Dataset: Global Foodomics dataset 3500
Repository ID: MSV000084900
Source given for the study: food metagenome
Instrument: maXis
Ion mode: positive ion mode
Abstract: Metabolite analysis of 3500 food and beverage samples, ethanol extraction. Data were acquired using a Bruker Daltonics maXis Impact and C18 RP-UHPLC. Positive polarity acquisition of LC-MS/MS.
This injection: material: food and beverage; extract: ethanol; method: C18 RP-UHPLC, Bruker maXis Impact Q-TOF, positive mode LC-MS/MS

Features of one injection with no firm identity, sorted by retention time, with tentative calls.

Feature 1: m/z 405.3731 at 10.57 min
85.1013 25 C6H13+
111.0245 24
111.0433 165 C6H7O2+
112.0477 19
129.0199 47
139.0025 20
405.3719 999 C27H49O2+ (precursor)
Call: Tentatively 5-henicosylbenzene-1,3-diol, CCCCCCCCCCCCCCCCCCCCCc1cc(O)cc(O)c1 or a related isomer (C27H48O2, [M+H]+).
Possible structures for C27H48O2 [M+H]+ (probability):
- 5-henicosylbenzene-1,3-diol, CCCCCCCCCCCCCCCCCCCCCc1cc(O)cc(O)c1 (0.38)
- 4-henicosoxyphenol, CCCCCCCCCCCCCCCCCCCCCOc1ccc(O)cc1 (0.07)
- 2-henicosylbenzene-1,3-diol, CCCCCCCCCCCCCCCCCCCCCc1c(O)cccc1O (0.05)
- 3-henicosoxyphenol, CCCCCCCCCCCCCCCCCCCCCOc1cccc(O)c1 (0.04)
- other (0.46)

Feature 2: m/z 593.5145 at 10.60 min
95.0862 73 C7H11+
239.2382 67
245.2274 49 C18H29+
263.2364 123 C18H31O+
313.2740 999 C19H37O3+
314.2774 232
337.2743 774 C21H37O3+
338.2775 175
575.5038 230 C37H67O4+
576.5063 102
Call: Best ion formula, uncertain: C37H69O5+.

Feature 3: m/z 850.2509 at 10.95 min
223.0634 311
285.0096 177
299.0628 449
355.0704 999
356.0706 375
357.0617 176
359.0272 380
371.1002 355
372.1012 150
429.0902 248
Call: Likely siloxane background ion.

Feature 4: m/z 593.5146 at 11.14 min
109.1015 102 C8H13+
151.1105 83
239.2355 67 C16H31O+
263.2359 106 C18H31O+
313.2727 999 C19H37O3+
314.2746 235
315.2800 66
337.2751 812 C21H37O3+
338.2739 164
575.5053 225 C37H67O4+
Call: Best ion formula, uncertain: C37H69O5+.

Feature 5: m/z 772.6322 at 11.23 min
247.2411 40 C18H31+
264.2703 97
282.2789 223 C18H36NO+
328.3202 83 C20H42NO2+
574.5536 57 C38H72NO2+
592.5675 999 C38H74NO3+
593.5718 398
594.5749 97
610.5770 287 C38H76NO4+
611.5802 137
Call: C44H86NO9+; most likely C44H85NO9 as [M+H]+. No structure assigned. Class: Sphingolipids.

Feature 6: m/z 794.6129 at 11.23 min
425.2105 7
484.3268 8 C26H46NO7+
794.6113 999 C44H85NNaO9+ (precursor)
Call: Tentatively the lipid HexCer 38:1;O3 (C44H85NO9, [M+Na]+). This ion alone may not settle the call.

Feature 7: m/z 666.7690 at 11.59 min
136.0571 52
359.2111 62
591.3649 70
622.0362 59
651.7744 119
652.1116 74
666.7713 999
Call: Likely inorganic or metal-containing ion. This scan alone may not settle the call.

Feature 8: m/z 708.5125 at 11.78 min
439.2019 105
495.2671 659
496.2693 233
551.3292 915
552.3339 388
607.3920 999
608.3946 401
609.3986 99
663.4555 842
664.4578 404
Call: Mass differences fit C2H7N to 663.4555. Tentative formulas, best first: C44H71NO4P+, score 0.09.

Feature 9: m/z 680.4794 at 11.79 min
439.2028 142 C26H32O4P+
495.2656 785 C30H40O4P+
496.2684 282
551.3291 999 C34H48O4P+
552.3325 370
607.3911 893 C38H56O4P+
608.3948 439
663.4542 680 C42H64O4P+
664.4557 357
665.4636 83
Call: Likely Tris(2,4-di-tert-butylphenyl)phosphate, CC(C)(C)c1ccc(OP(=O)(Oc2ccc(C(C)(C)C)cc2C(C)(C)C)Oc2ccc(C(C)(C)C)cc2C(C)(C)C)c(C(C)(C)C)c1 (C42H63O4P, [M+NH4]+). Class: Organic phosphoric acids and derivatives.
Possible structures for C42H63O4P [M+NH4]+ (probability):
- Tris(2,4-di-tert-butylphenyl)phosphate, CC(C)(C)c1ccc(OP(=O)(Oc2ccc(C(C)(C)C)cc2C(C)(C)C)Oc2ccc(C(C)(C)C)cc2C(C)(C)C)c(C(C)(C)C)c1 (0.80)
- other (0.20)

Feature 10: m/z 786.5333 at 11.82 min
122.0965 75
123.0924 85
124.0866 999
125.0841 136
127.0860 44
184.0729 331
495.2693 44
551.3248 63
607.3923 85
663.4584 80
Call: By mass alone: 124.0866 C6H10N3+, 123.0924 C7H11N2+, 122.0965 C8H12N+.

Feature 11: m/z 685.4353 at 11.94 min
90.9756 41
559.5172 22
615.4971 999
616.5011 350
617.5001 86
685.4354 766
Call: Composition C42H63NaO4P+; not identified further. This ion alone may not settle the call. Much of the strong signal is not assigned to this ion.

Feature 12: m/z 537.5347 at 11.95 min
281.2952 151 C18H37N2+
282.2794 999 C18H36NO+
283.2825 217
284.2862 21
299.3061 228 C18H39N2O+
300.3082 68
537.5329 36 C34H69N2O2+ (precursor)
Call: Tentatively N-[2-(hexadecanoylamino)ethyl]hexadecanamide, CCCCCCCCCCCCCCCC(=O)NCCNC(=O)CCCCCCCCCCCCCCC or a related isomer (C34H68N2O2, [M+H]+). Class: Fatty Acyls.
Possible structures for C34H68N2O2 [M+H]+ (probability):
- N-[2-(hexadecanoylamino)ethyl]hexadecanamide, CCCCCCCCCCCCCCCC(=O)NCCNC(=O)CCCCCCCCCCCCCCC (0.68)
- other (0.32)

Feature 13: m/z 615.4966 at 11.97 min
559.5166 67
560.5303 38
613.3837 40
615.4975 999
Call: Best ion formula, uncertain: C37H68NaO5+. This scan alone may not settle the call.

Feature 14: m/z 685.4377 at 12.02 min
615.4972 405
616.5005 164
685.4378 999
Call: Best ion formula, uncertain: C42H63NaO4P+. This ion alone may not settle the call.

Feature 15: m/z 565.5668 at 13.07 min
281.2916 246
282.2796 997 C18H36NO+
283.2843 197
299.3034 295
309.3253 144 C20H41N2+
310.3117 999 C20H40NO+
311.3143 232
327.3384 277 C20H43N2O+
328.3363 40
565.5667 81 C36H73N2O2+ (precursor)
Call: Tentatively N-[2-(hexadecanoylamino)ethyl]octadecanamide, CCCCCCCCCCCCCCCCCC(=O)NCCNC(=O)CCCCCCCCCCCCCCC or a related isomer (C36H72N2O2, [M+H]+). Class: Fatty Acyls.
Possible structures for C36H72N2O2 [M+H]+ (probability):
- N-[2-(hexadecanoylamino)ethyl]octadecanamide, CCCCCCCCCCCCCCCCCC(=O)NCCNC(=O)CCCCCCCCCCCCCCC (0.56)
- other (0.44)

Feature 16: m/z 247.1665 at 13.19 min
83.0619 44
107.0611 60 C6H7N2+
124.0508 24
124.0872 999 C6H10N3+
125.0922 57
148.0872 267 C8H10N3+
165.1133 126 C8H13N4+
Call: Best ion formula, uncertain: C12H19N6+.

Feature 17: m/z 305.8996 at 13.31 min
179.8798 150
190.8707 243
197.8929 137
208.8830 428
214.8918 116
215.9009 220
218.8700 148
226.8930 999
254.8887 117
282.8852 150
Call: Likely inorganic or metal-containing ion.

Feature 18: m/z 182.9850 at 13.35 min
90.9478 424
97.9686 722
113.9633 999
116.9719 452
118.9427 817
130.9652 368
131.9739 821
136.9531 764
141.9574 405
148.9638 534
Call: Likely inorganic or metal-containing ion.
